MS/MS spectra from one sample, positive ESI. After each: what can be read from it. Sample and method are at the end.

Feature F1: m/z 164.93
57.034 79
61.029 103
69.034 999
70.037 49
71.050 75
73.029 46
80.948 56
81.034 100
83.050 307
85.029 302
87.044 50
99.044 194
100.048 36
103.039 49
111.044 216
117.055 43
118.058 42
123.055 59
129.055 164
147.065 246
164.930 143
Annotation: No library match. Formula: undetermined. Elutes at 252 s.

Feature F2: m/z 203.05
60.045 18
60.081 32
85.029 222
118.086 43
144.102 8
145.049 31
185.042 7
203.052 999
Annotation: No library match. Formula: undetermined. Elutes at 246 s.

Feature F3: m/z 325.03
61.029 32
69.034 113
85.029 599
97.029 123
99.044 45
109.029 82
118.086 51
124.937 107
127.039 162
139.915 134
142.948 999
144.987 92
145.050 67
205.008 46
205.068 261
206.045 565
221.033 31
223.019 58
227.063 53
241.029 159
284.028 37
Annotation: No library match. Formula: undetermined. Fragments with one fitting formula: 145.050 C6H9O4+, 127.039 C6H7O3+, 118.086 C5H12NO2+, 109.029 C6H5O2+, 97.029 C5H5O2+. Elutes at 256 s.

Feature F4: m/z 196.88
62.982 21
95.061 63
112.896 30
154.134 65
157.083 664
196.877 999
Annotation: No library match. Formula: undetermined. Elutes at 236 s.

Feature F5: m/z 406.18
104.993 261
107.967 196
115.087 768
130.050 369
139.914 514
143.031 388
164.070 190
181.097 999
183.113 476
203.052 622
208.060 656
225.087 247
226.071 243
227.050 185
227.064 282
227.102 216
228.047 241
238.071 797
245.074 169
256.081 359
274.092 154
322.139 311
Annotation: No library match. Formula: undetermined. Fragments with one fitting formula: 130.050 C5H8NO3+, 115.087 C5H11N2O+. Elutes at 245 s.

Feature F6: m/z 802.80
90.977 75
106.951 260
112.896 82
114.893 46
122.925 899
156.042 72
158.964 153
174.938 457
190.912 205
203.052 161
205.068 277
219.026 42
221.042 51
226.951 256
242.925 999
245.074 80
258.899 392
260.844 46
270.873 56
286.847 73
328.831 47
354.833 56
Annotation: Probably not a sample metabolite as such: salt cluster ion, C11H7O18F6Na8K2+. Estimated probability 0.93. Elutes at 234 s.

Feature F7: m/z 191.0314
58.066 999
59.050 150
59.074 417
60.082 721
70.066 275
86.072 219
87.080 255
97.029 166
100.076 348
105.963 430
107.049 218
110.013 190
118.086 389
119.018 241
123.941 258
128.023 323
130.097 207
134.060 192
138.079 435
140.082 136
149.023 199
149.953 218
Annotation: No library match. Formula: undetermined. Fragments with one fitting formula: 107.049 C7H7O+, 97.029 C5H5O2+. Elutes at 244 s.

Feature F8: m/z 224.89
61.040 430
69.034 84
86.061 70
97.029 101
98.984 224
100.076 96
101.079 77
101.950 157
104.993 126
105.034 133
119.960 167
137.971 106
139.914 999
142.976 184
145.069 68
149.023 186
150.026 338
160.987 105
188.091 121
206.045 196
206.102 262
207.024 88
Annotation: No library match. Formula: undetermined. Elutes at 251 s.

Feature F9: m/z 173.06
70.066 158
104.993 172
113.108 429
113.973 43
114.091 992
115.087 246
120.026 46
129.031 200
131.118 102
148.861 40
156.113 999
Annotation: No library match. Formula: undetermined. Elutes at 242 s.

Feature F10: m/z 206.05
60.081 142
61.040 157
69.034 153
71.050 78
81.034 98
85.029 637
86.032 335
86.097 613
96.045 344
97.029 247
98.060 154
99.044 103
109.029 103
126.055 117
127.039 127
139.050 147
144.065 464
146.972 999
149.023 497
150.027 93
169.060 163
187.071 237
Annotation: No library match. Formula: undetermined. Fragments with one fitting formula: 127.039 C6H7O3+, 126.055 C6H8NO2+, 99.044 C5H7O2+, 98.060 C5H8NO+, 97.029 C5H5O2+, 96.045 C5H6NO+. Elutes at 256 s.

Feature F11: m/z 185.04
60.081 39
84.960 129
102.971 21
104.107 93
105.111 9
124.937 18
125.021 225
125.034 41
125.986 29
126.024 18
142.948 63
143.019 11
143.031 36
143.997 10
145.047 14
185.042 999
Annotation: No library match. Formula: undetermined. Elutes at 235 s.

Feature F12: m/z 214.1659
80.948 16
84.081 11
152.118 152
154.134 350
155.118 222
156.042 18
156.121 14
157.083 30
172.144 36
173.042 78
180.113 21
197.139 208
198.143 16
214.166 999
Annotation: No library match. Formula: undetermined. Fragments with one fitting formula: 172.144 C8H18N3O+, 155.118 C8H15N2O+, 154.134 C8H16N3+, 152.118 C8H14N3+. Elutes at 237 s.

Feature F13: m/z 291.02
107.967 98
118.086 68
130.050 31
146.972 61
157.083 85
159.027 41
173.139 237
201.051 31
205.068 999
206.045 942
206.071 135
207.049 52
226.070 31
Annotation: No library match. Formula: undetermined. Elutes at 255 s.

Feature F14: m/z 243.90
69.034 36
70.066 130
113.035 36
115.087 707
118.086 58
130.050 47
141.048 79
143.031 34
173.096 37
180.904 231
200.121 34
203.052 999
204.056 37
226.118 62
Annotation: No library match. Formula: undetermined. Elutes at 258 s.

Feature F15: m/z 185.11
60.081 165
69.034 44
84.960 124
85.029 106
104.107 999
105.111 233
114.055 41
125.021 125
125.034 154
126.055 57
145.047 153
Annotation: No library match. Formula: undetermined. Elutes at 243 s.

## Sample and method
Organism or sample type: Aspergillus wentii
Instrument: Q Exactive
Project: FAC-MS A terreus
Repository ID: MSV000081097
